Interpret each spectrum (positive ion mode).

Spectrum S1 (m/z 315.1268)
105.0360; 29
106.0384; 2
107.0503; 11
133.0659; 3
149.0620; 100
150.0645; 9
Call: Composition C18H19O5+; not identified further. A better scan would help confirm this. Much of the strong signal is not assigned to this ion. Retention time: 4.0 min.

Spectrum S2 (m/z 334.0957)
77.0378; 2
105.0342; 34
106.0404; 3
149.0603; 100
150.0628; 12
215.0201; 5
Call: Formula candidates: C15H17N3O4P+ (100% of fragment height). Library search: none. Retention time: 2.1 min.

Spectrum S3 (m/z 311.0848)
92.0512; 17
105.0363; 3
108.0460; 37 C6H6NO+
110.0618; 3
127.0518; 4 C5H7N2O2+
141.0543; 4 C7H9O3+
149.0617; 8
154.0640; 11
155.0717; 6 C8H11O3+
156.0130; 40 C6H6NO2S+
156.0789; 100
157.0146; 4
157.0818; 8
173.0605; 9
218.0259; 9
230.0826; 4
245.1066; 12 C12H13N4O2+ (loss of H2O2S)
311.0854; 19
Call: [M+H]+ of C12H14N4O4S; best candidate, uncertain: Sulfadimethoxine, COc1cc(NS(=O)(=O)c2ccc(N)cc2)nc(OC)n1. A better scan would help confirm this. Estimated probability 0.58. Retention time: 3.9 min.
Ranked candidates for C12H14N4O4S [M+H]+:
  Sulfadimethoxine, COc1cc(NS(=O)(=O)c2ccc(N)cc2)nc(OC)n1, p=58%
  sulphamoprine, COc1cc(OC)nc(NS(=O)(=O)c2ccc(N)cc2)n1, p=7%
  Sulfadoxine, COc1ncnc(NS(=O)(=O)c2ccc(N)cc2)c1OC, p=4%
  other, p=31%

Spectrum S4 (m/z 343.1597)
95.0514; 8 C3H8FO2+
105.0358; 98 C4H6FO2+
105.0750; 6
106.0391; 12
111.0829; 5
123.0476; 6
127.0781; 7
131.0881; 5 C7H12FO+
135.1200; 6
161.0986; 6 C8H14FO2+
163.0785; 100
163.1114; 6
164.0805; 10
209.1239; 5
Call: Best ion formula, uncertain: C18H20FN4O2+. A better scan would help confirm this. Estimated probability 0.71. Retention time: 4.1 min.

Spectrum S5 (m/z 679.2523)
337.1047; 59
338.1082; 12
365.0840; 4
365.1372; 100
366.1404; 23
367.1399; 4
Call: Formula candidates: C40H39O10+ (100% of fragment height). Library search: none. Retention time: 0.7 min.

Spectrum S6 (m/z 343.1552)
105.0351; 96 C7H5O+
106.0372; 5
163.0754; 100 C10H11O2+
164.0804; 12
181.0505; 5 C9H9O4+
193.0602; 4
217.0405; 10
235.0489; 8
Call: [M+H]+ of C20H22O5; best candidate, uncertain: Di(propylene glycol) dibenzoate, CC(COCC(C)OC(=O)c1ccccc1)OC(=O)c1ccccc1. Estimated probability 0.60. Retention time: 1.9 min.
Ranked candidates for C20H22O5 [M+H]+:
  Di(propylene glycol) dibenzoate, CC(COCC(C)OC(=O)c1ccccc1)OC(=O)c1ccccc1, p=60%
  2-(2-benzoyloxypropoxy)propyl benzoate, CC(COC(=O)c1ccccc1)OCC(C)OC(=O)c1ccccc1, p=11%
  3-(3-benzoyloxypropoxy)propyl benzoate, O=C(OCCCOCCCOC(=O)c1ccccc1)c1ccccc1, p=10%
  2-(1-benzoyloxypropan-2-yloxy)propyl benzoate, CC(COC(=O)c1ccccc1)OC(C)COC(=O)c1ccccc1, p=9%
  other, p=10%

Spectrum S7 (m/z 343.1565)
105.0346; 92 C7H5O+
106.0386; 7
123.1157; 12 C9H15+
145.0483; 14 C6H9O4+
153.0528; 5
163.0769; 100 C10H11O2+
164.0814; 8
181.0503; 55 C9H9O4+
201.0414; 6
202.1086; 39
203.0719; 5 C12H11O3+
341.1966; 7
Call: [M+H]+ of C20H22O5; a weak lead is Di(propylene glycol) dibenzoate, CC(COCC(C)OC(=O)c1ccccc1)OC(=O)c1ccccc1 or something close to it. A better scan would help confirm this. Estimated probability 0.66. Retention time: 2.9 min.
Ranked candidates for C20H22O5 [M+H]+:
  Di(propylene glycol) dibenzoate, CC(COCC(C)OC(=O)c1ccccc1)OC(=O)c1ccccc1, p=28%
  2-(2-benzoyloxypropoxy)propyl benzoate, CC(COC(=O)c1ccccc1)OCC(C)OC(=O)c1ccccc1, p=17%
  3-(3-benzoyloxypropoxy)propyl benzoate, O=C(OCCCOCCCOC(=O)c1ccccc1)c1ccccc1, p=9%
  other, p=46%

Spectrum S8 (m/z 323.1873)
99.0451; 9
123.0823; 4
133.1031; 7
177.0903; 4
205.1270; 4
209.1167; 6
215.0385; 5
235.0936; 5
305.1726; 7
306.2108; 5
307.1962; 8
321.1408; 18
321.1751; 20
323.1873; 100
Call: Best ion formula, uncertain: C18H27O5+. A better scan would help confirm this. Retention time: 4.1 min.

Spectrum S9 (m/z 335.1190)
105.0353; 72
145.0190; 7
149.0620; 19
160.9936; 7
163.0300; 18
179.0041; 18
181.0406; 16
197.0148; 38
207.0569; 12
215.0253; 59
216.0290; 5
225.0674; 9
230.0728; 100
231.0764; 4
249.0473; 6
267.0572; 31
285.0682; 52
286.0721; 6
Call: Mass differences fit C5H8 to 267.0572. Formula candidates: C15H19N4O3S+ (97% of fragment height). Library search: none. Retention time: 3.7 min.

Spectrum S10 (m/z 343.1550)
105.0339; 99 C7H5O+
106.0378; 7
163.0754; 100 C10H11O2+
164.0754; 5
183.1004; 11 C10H15O3+
221.0306; 5
Call: [M+H]+ of C20H22O5; best candidate, uncertain: Di(propylene glycol) dibenzoate, CC(COCC(C)OC(=O)c1ccccc1)OC(=O)c1ccccc1. Estimated probability 0.60. Retention time: 1.2 min.
Ranked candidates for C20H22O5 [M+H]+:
  Di(propylene glycol) dibenzoate, CC(COCC(C)OC(=O)c1ccccc1)OC(=O)c1ccccc1, p=60%
  2-(2-benzoyloxypropoxy)propyl benzoate, CC(COC(=O)c1ccccc1)OCC(C)OC(=O)c1ccccc1, p=11%
  3-(3-benzoyloxypropoxy)propyl benzoate, O=C(OCCCOCCCOC(=O)c1ccccc1)c1ccccc1, p=10%
  2-(1-benzoyloxypropan-2-yloxy)propyl benzoate, CC(COC(=O)c1ccccc1)OC(C)COC(=O)c1ccccc1, p=9%
  other, p=10%

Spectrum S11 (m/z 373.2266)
95.0869; 12 C7H11+
107.0871; 12 C8H11+
109.0661; 10 C7H9O+
109.1030; 76 C8H13+
119.0873; 17 C9H11+
121.1031; 10 C9H13+
123.0819; 12 C8H11O+
133.1028; 39 C10H13+
135.0834; 10
135.1180; 100 C10H15+
137.0979; 59 C9H13O+
149.1340; 16 C11H17+
151.1133; 18 C10H15O+
151.1495; 33 C11H19+
165.1657; 10 C12H21+
175.1495; 47 C13H19+
193.1609; 80 C13H21O+
211.1711; 70 C13H23O2+
Call: [M+H]+ of C19H32O7; a weak lead is CC1=C(CCC(C)OC2OC(CO)C(O)C(O)C2O)C(C)(C)CC(=O)C1 or something close to it. A better scan would help confirm this. Estimated probability 0.54. Retention time: 3.6 min.
Ranked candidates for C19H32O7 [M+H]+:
  CC1=C(CCC(C)OC2OC(CO)C(O)C(O)C2O)C(C)(C)CC(=O)C1, p=45%
  other, p=55%

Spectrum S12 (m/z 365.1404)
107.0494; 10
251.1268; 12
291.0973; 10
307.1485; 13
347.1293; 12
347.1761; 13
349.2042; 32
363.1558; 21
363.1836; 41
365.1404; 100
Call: Best ion formula, uncertain: C20H22NaO5+. A better scan would help confirm this. Retention time: 3.6 min.

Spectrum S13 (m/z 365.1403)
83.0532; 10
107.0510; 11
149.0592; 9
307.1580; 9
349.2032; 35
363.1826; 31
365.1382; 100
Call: Best ion formula, uncertain: C20H22NaO5+. A better scan would help confirm this. Retention time: 3.6 min.

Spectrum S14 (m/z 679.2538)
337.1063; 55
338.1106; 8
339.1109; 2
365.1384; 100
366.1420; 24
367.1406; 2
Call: Formula candidates: C40H39O10+ (100% of fragment height). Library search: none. Retention time: 2.3 min.

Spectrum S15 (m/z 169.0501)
68.9988; 18 C3HO2+
81.0360; 3
84.9619; 4
96.0200; 4
111.0077; 100 C5H3O3+ (loss of C3H6O)
112.0114; 6
125.0211; 3
126.0328; 27
127.0278; 3
141.0549; 32 C7H9O3+ (loss of CO)
142.0559; 3
Call: [M+H]+ of C8H8O4; best candidate, uncertain: 2,6-Dimethoxyquinone, COC1=CC(=O)C=C(OC)C1=O. Estimated probability 0.60. Retention time: 1.8 min.
Ranked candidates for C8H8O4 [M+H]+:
  2,6-Dimethoxyquinone, COC1=CC(=O)C=C(OC)C1=O, p=60%
  2,5-Dimethoxy-1,4-benzoquinone, COC1=CC(=O)C(OC)=CC1=O, p=14%
  4,5-dimethoxycyclohexa-3,5-diene-1,2-dione, COC1=CC(=O)C(=O)C=C1OC, p=5%
  3,5-dimethoxycyclohexa-3,5-diene-1,2-dione, COC1=CC(=O)C(=O)C(OC)=C1, p=4%
  other, p=17%

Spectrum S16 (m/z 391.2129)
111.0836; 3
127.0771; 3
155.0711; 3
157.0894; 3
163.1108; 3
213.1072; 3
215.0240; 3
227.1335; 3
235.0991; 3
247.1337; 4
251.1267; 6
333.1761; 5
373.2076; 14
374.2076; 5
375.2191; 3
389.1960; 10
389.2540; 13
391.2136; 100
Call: Best ion formula, uncertain: C22H31O6+. A better scan would help confirm this. Retention time: 4.1 min.

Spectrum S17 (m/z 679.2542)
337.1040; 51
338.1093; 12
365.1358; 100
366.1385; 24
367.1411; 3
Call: Formula candidates: C40H39O10+ (100% of fragment height). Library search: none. Retention time: 1.2 min.

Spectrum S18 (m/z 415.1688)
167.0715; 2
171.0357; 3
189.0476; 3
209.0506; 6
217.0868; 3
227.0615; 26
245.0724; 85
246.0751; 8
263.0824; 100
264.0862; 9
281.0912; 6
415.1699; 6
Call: Formula candidates: C22H27N2O4S+ (93% of fragment height). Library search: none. Retention time: 3.5 min.

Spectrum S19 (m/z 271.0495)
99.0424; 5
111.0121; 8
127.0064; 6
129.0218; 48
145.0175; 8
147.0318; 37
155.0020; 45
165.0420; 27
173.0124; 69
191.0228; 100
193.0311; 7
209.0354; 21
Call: Reads as metal adduct ion. Estimated probability 0.62. Retention time: 0.5 min.

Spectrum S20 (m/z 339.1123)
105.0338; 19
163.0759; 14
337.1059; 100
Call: [M+Na]+ of C18H18O5, probably Diethylene glycol dibenzoate, O=C(OCCOCCOC(=O)c1ccccc1)c1ccccc1. The selected precursor is its M+2 isotope peak. Estimated probability 0.72. Retention time: 1.9 min.

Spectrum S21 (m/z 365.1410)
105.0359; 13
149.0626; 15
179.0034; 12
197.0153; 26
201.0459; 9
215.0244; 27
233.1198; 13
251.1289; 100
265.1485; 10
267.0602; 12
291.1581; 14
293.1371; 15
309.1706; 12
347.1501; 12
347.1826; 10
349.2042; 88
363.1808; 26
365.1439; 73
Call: Best ion formula, uncertain: C20H22NaO5+. A better scan would help confirm this. Retention time: 3.8 min.

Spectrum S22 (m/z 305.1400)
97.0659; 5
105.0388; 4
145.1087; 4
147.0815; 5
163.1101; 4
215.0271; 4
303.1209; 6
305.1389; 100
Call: Best ion formula, uncertain: C15H22NaO5+. A better scan would help confirm this. Retention time: 3.8 min.

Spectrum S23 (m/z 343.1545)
105.0343; 100 C7H5O+
106.0389; 5
153.0555; 26 C8H9O3+
163.0762; 98 C10H11O2+
164.0814; 5
181.0496; 6 C9H9O4+
185.0834; 11 C9H13O4+
Call: [M+H]+ of C20H22O5; best candidate, uncertain: Di(propylene glycol) dibenzoate, CC(COCC(C)OC(=O)c1ccccc1)OC(=O)c1ccccc1. Estimated probability 0.59. Retention time: 2.4 min.
Ranked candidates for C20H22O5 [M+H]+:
  Di(propylene glycol) dibenzoate, CC(COCC(C)OC(=O)c1ccccc1)OC(=O)c1ccccc1, p=59%
  2-(2-benzoyloxypropoxy)propyl benzoate, CC(COC(=O)c1ccccc1)OCC(C)OC(=O)c1ccccc1, p=11%
  3-(3-benzoyloxypropoxy)propyl benzoate, O=C(OCCCOCCCOC(=O)c1ccccc1)c1ccccc1, p=10%
  2-(1-benzoyloxypropan-2-yloxy)propyl benzoate, CC(COC(=O)c1ccccc1)OC(C)COC(=O)c1ccccc1, p=9%
  other, p=11%

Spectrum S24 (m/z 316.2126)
102.0924; 18 C5H12NO+
105.0347; 35 C7H5O+
106.0372; 3
123.1174; 6 C9H15+
149.0601; 100 C9H9O2+
150.0632; 11
316.2112; 2 precursor
Call: Ion C16H30NO5+, likely [M+H]+ of C16H29NO5; structure open. A better scan would help confirm this. Estimated probability 0.84. Retention time: 2.3 min.
Ranked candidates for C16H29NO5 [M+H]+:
  COC(=O)CCC(=O)OCCN1C(C)(C)CC(O)CC1(C)C, p=9%
  CC1(C)CC(OC(=O)CCCC(=O)O)CC(C)(C)N1CCO (in silico), p=3%
  other, p=88%

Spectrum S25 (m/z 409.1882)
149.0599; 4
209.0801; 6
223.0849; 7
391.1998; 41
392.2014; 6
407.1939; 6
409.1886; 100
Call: Best ion formula, uncertain: C19H30NaO8+. A better scan would help confirm this. Retention time: 2.7 min.

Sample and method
Organism: Homo sapiens
Instrument: maXis
Preparation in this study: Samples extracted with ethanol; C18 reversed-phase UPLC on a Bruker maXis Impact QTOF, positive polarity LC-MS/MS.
Method: C18 RP-UPLC maXis Impact positive mode
Clinical group: healthy late preterm infant
Material: skin swab
Keywords: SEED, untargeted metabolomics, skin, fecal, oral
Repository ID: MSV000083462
